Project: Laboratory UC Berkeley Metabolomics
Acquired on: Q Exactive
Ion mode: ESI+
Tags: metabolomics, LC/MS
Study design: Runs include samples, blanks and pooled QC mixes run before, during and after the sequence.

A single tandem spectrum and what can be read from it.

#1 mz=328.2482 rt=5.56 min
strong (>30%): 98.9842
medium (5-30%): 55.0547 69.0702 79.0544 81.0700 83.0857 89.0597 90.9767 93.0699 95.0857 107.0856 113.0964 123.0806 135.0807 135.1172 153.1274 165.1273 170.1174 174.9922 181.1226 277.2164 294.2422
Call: Best ion formula, uncertain: C18H34NO4+.
